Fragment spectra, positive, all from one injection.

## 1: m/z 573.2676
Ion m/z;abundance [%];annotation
55.0538;47;C4H7+
57.0696;38;C4H9+
67.0536;5;C5H7+
83.0491;100;C5H7O+ (*C(=O)C(C)=CC)
83.0929;4;
109.1009;9;C8H13+
127.1116;26;C8H15O+ (*C(=O)CCCCCCC)
191.0707;4;C11H11O3+
237.1457;30;C12H22NaO3+
473.2132;5;
Assignment: [M+Na]+ of C29H42O10, probably Neohelmanthicin B, CC=C(C)C(=O)OC(c1cc(OC)c2c(c1)OCO2)C(C)OC(=O)C(C)(O)C(C)OC(=O)CCCCCCC. Eluted at 4.4 min.
Structure candidates for C29H42O10 [M+Na]+, most likely first: Neohelmanthicin B, CC=C(C)C(=O)OC(c1cc(OC)c2c(c1)OCO2)C(C)OC(=O)C(C)(O)C(C)OC(=O)CCCCCCC (0.77) | something else (0.23)

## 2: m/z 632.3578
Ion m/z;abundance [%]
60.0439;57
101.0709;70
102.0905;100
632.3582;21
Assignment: Small ions: 101.0709 C4H9N2O+, 60.0439 C2H6NO+. Formula: undetermined. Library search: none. Eluted at 4.8 min.

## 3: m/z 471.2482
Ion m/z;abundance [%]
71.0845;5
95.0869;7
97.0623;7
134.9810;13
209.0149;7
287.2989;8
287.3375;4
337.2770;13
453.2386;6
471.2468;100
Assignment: Ion formula C22H41NaO7P+; adduct and structure open. This scan alone may not settle the call. Eluted at 4.8 min.

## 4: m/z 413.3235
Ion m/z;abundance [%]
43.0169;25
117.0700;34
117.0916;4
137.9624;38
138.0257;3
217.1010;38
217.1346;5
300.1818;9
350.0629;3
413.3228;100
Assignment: Tentative composition C22H46NaO5+. This scan alone may not settle the call. Eluted at 4.7 min.

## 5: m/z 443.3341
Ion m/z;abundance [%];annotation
69.0689;41;C5H9+
69.0941;4;
182.1816;4;
238.2515;12;
261.1316;100;C10H22NaO6+
428.7147;22;
443.3330;89;C23H48NaO6+ (precursor)
Assignment: Tentative composition C23H48NaO6+. Eluted at 5.0 min.
Structure candidates for C23H48O6 [M+Na]+, most likely first: 2-[2-[2-[2-(2-tridecoxyethoxy)ethoxy]ethoxy]ethoxy]ethanol, CCCCCCCCCCCCCOCCOCCOCCOCCOCCO (0.16) | something else (0.84)

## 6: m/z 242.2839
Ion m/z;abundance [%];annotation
71.0844;11;C5H11+
71.3899;1;
71.6129;3;
181.2222;4;
242.2848;100;C16H36N+ (precursor)
Assignment: Ion formula C16H36N+; adduct and structure open. Class: Organonitrogen compounds. This scan alone may not settle the call. Eluted at 5.5 min.

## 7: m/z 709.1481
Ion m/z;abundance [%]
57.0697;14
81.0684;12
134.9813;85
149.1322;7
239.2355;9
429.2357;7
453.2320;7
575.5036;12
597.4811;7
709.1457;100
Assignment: Small ions: 149.1322 C11H17+, 57.0697 C4H9+. Formula: undetermined. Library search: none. Eluted at 5.6 min.

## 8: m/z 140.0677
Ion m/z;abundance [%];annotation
96.0781;100;C4H11NNa+ (loss of CO2)
96.1175;4;
Assignment: Tentative composition C5H11NNaO2+. Eluted at 5.4 min.

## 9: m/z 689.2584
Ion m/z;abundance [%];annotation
269.1311;3;
576.5060;4;
577.5146;12;
586.2175;3;
599.2241;3;
601.2428;3;
629.2335;3;C35H34N4NaO6+ (loss of C2H4O2)
656.2798;2;
657.2343;6;C36H34N4NaO7+ (loss of CH4O)
689.2576;100;C37H38N4NaO8+ (precursor)
Assignment: Ion C37H38N4NaO8+, likely [M+Na]+ of C37H38N4O8; structure open. Another ion of the same compound would help confirm this. Eluted at 5.4 min.

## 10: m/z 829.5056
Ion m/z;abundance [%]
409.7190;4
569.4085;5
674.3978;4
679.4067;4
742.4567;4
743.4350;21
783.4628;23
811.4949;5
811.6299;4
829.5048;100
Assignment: Losses from the precursor: H2O to 811.4949, C2H6O to 783.4628. Formula: undetermined. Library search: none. Eluted at 5.1 min.

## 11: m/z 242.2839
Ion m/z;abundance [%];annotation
43.0538;100;C3H7+
43.0836;5;
57.0704;38;C4H9+
Assignment: Ion formula C16H36N+; adduct and structure open. Eluted at 5.0 min.

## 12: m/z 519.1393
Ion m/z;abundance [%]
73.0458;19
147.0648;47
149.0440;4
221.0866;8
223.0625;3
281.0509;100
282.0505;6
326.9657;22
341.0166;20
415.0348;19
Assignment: Reads as siloxane background ion. Eluted at 5.3 min.

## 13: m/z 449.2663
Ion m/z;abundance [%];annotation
43.0543;8;C3H7+
57.0331;15;C3H5O+
81.0686;22;C6H9+
95.0848;8;C7H11+
111.1164;11;C8H15+
112.9994;29;CH6O4P+
123.1167;14;C9H15+
169.0254;89;C4H10O5P+
171.1162;9;C13H15+
337.2727;100;C21H37O3+
Assignment: Tentatively CCCCCC=CCC=CCCCCCCCC(=O)OCC(O)COP(=O)(O)OC or a related isomer (C22H41O7P, [M+H]+). Eluted at 4.3 min.
Structure candidates for C22H41O7P [M+H]+, most likely first: CCCCCC=CCC=CCCCCCCCC(=O)OCC(O)COP(=O)(O)OC (0.39) | CCCCCC=CCC=CCCCCCCCC(=O)OC(CO)COP(=O)(O)OC (in silico) (0.06) | something else (0.55)

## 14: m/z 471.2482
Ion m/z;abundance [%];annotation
97.0997;4;C7H13+
134.9819;45;CH5NaO4P+
167.1412;3;C9H20NaO+
171.0610;3;
337.2720;15;
359.2549;9;C21H36NaO3+
377.2602;5;
425.1587;4;
453.2335;5;C22H39NaO6P+ (loss of H2O)
471.2487;100;C22H41NaO7P+ (precursor)
Assignment: Tentatively CCCCCC=CCC=CCCCCCCCC(=O)OCC(O)COP(=O)(O)OC or a related isomer (C22H41O7P, [M+Na]+). Eluted at 3.9 min.
Structure candidates for C22H41O7P [M+Na]+, most likely first: CCCCCC=CCC=CCCCCCCCC(=O)OCC(O)COP(=O)(O)OC (0.44) | CCCCCC=CCC=CCCCCCCCC(=O)OC(CO)COP(=O)(O)OC (in silico) (0.06) | something else (0.50)

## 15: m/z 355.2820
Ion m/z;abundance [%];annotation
91.0551;100;C7H7+
91.0956;7;
91.8882;28;
123.1468;6;
136.8776;13;
Assignment: Tentatively the lipid MG 18:2 (C21H38O4, [M+H]+). This scan alone may not settle the call. Eluted at 4.1 min.

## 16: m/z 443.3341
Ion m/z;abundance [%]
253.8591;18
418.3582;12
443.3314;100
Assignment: Tentative composition C23H48NaO6+. Another ion of the same compound would help confirm this. Eluted at 4.1 min.

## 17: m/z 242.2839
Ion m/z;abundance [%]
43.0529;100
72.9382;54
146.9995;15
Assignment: Ion formula C16H36N+; adduct and structure open. This scan alone may not settle the call. Eluted at 4.8 min.

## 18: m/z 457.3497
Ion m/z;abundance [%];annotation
69.0419;1;
109.0998;1;C8H13+
120.9659;8;
135.1139;4;
176.9895;3;
208.1315;5;
208.1586;1;
337.2736;21;C21H37O3+
439.2206;3;
457.3502;100;C24H50NaO6+ (precursor)
Assignment: Ion C24H50NaO6+, likely [M+Na]+ of C24H50O6; structure open. Another ion of the same compound would help confirm this. Eluted at 4.6 min.

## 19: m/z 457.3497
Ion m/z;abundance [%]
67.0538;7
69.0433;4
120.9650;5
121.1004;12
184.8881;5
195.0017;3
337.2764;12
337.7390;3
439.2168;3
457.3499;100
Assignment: Tentative composition C26H49O6+. This scan alone may not settle the call. Eluted at 5.0 min.

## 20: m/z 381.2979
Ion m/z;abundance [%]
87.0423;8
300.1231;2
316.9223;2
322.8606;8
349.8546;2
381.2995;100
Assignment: Ion formula C21H42NaO4+; adduct and structure open. Another ion of the same compound would help confirm this. Eluted at 5.3 min.

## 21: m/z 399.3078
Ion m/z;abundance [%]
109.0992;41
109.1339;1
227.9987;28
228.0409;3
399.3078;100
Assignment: Tentatively 2-[2-[2-(2-tridecan-7-yloxyethoxy)ethoxy]ethoxy]ethanol, CCCCCCC(CCCCCC)OCCOCCOCCOCCO or a related isomer (C21H44O5, [M+Na]+). Class: Organooxygen compounds. Another ion of the same compound would help confirm this. Eluted at 4.0 min.

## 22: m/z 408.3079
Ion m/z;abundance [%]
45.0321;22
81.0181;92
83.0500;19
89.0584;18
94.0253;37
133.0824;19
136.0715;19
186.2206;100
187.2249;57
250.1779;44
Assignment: Small ions: 89.0584 C4H9O2+, 83.0500 C5H7O+. Often a marker: 89.0584 (polyethylene glycol unit); isomers are possible. Formula: undetermined. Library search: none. Eluted at 4.9 min.

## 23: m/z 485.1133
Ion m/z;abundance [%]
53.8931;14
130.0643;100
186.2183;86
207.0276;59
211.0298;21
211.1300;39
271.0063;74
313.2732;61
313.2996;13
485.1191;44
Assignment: Tentative composition C23H21F3N2NaO3S+. Another ion of the same compound would help confirm this. Eluted at 4.4 min.

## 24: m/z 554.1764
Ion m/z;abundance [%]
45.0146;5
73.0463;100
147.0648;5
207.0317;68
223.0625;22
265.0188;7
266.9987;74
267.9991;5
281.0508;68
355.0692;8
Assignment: Reads as siloxane background ion. Eluted at 5.3 min.

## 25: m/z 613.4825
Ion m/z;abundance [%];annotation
45.0334;66;C2H5O+
67.0533;58;C5H7+
81.0691;55;C6H9+
93.0689;100;C7H9+
95.0851;62;C7H11+
109.1007;86;C8H13+
111.0797;49;C7H11O+
159.1140;44;
175.1474;68;C13H19+
203.1789;76;C15H23+
Assignment: Tentative composition C39H65O5+. Eluted at 5.6 min.

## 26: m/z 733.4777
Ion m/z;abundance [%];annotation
55.0533;11;C4H7+
93.0694;10;C7H9+
134.9811;100;CH5NaO4P+
145.0999;10;C11H13+
156.9663;13;C3H3NaO4P+
161.1339;17;
175.1472;12;C13H19+
246.2287;13;
263.2556;11;
621.4831;31;
Assignment: Tentative composition C40H71NaO8P+. Eluted at 5.8 min.
Structure candidates for C40H71O8P [M+Na]+, most likely first: CCCCCC=CCC=CCC=CCC=CCCCC(=O)OC(COC(=O)CCCCCCCCCCCCCCC)COP(=O)(O)CO (0.36) | something else (0.64)

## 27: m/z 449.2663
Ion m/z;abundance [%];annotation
55.0526;3;
67.0532;5;C5H7+
135.0813;5;
155.0092;4;C3H8O5P+
169.0258;63;C4H10O5P+
187.0361;12;C4H12O6P+
245.2279;8;
263.2367;23;C18H31O+
337.2737;100;C21H37O3+
431.2568;20;C22H40O6P+ (loss of H2O)
Assignment: Tentatively CCCCCC=CCC=CCCCCCCCC(=O)OCC(O)COP(=O)(O)OC or a related isomer (C22H41O7P, [M+H]+). Eluted at 3.9 min.
Structure candidates for C22H41O7P [M+H]+, most likely first: CCCCCC=CCC=CCCCCCCCC(=O)OCC(O)COP(=O)(O)OC (0.43) | CCCCCC=CCC=CCCCCCCCC(=O)OC(CO)COP(=O)(O)OC (in silico) (0.05) | something else (0.52)

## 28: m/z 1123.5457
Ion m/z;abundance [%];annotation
55.0535;3;
83.0488;17;C5H7O+
215.0668;4;
237.1464;81;
283.1497;4;
291.1223;40;C16H19O5+
473.2141;34;
573.2683;100;
574.2703;4;
Assignment: Tentative composition C58H84NaO20+. Eluted at 4.5 min.

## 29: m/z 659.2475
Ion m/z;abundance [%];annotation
46.0642;13;C2H8N+
513.1882;17;C30H26N4NaO3+
540.1728;15;
551.2025;51;
583.2291;33;
599.2244;83;C34H32N4NaO5+ (loss of C2H4O2)
600.2354;18;
627.2191;77;C35H32N4NaO6+ (loss of CH4O)
641.2373;29;C36H34N4NaO6+ (loss of H2O)
659.2482;100;C36H36N4NaO7+ (precursor)
Assignment: Tentative composition C36H36N4NaO7+. Eluted at 4.7 min.
Structure candidates for C36H36N4O7 [M+Na]+, most likely first: C=CC1=C(C)C2=NC1=CC1=NC(=C(CC)C1=CO)C=C1N=C3C(=C1C)C(=O)C(O)(C(=O)OC)C3=C1NC(=C2)C(C)C1CCC(=O)OC (0.28) | C=Cc1c(C)c2cc3nc(c4c5[nH]c(cc6nc(cc1[nH]2)C(C)=C6CC)c(C)c5C(=O)OC4(O)C(=O)OC)C(CCC(=O)OC)=C3C (in silico) (0.04) | something else (0.68)

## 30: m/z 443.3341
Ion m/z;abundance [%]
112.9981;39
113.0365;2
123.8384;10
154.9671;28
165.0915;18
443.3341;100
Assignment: Tentative composition C23H48NaO6+. This scan alone may not settle the call. Eluted at 5.5 min.

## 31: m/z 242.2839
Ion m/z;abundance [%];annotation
43.0539;100;C3H7+
43.0778;7;
43.3316;7;
57.0696;48;C4H9+
207.1678;16;
Assignment: Ion formula C16H36N+; adduct and structure open. Eluted at 5.2 min.

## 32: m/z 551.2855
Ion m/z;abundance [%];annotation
57.0693;56;C4H9+
127.1118;51;C8H15O+
160.0885;36;C11H12O+•
171.0787;31;C12H11O+
185.0960;26;C13H13O+
189.0897;67;C12H13O2+
199.0761;43;C13H11O2+
217.0842;68;C13H13O3+
231.1010;100;C14H15O3+
277.1066;58;C15H17O5+
Assignment: Ion C29H43O10+, likely [M+H]+ of C29H42O10; structure open. Eluted at 4.2 min.
Structure candidates for C29H44O11 [M+H-H2O]+, most likely first: CCCCCCCC(=O)OC1C(O)C(C)=C2C1C(C)(OC(C)=O)CC(OC(=O)CCC)C1(O)C2OC(=O)C1(C)O (0.11) | something else (0.89)

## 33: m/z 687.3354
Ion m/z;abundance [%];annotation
337.1749;7;C20H26NaO3+
355.1548;3;C21H23O5+
383.1445;5;C20H24NaO6+
401.1566;7;
483.1996;6;C25H32NaO8+
527.2607;17;
575.5013;9;
587.2827;10;
627.3134;26;
687.3345;100;C35H52NaO12+ (precursor)
Assignment: Tentatively CC=C(C)C(=O)OC1C(C)=C2C(C1OC(=O)CCCCCCC)C(C)(OC(C)=O)CC(OC(=O)C(C)CC)C1(O)C2OC(=O)C1(C)O or a related isomer (C35H52O12, [M+Na]+). Eluted at 4.5 min.
Structure candidates for C35H52O12 [M+Na]+, most likely first: CC=C(C)C(=O)OC1C(C)=C2C(C1OC(=O)CCCCCCC)C(C)(OC(C)=O)CC(OC(=O)C(C)CC)C1(O)C2OC(=O)C1(C)O (0.22) | CC=C(C)C(=O)OC1C(C)=C2C(C1OC(=O)CCCC(C)CC)C(C)(OC(C)=O)CC(OC(=O)C(C)CC)C1(O)C2OC(=O)C1(C)O (0.07) | CC=C(C)C(=O)OC1C(C)=C2C(C1OC(=O)CCCCC(C)C)C(C)(OC(C)=O)CC(OC(=O)C(C)CC)C1(O)C2OC(=O)C1(C)O (0.03) | something else (0.68)

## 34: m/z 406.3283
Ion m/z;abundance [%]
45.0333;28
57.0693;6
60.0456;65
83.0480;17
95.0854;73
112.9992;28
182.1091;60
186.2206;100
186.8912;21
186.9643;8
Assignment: Small ions: 95.0854 C7H11+, 57.0693 C4H9+, 45.0333 C2H5O+. Formula: undetermined. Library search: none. Eluted at 5.1 min.

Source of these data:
Sample origin: Thapsia garganica
Preparation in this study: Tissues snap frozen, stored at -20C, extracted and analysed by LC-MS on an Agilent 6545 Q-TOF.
Data set: Thapsia Chemical Defense
Keywords: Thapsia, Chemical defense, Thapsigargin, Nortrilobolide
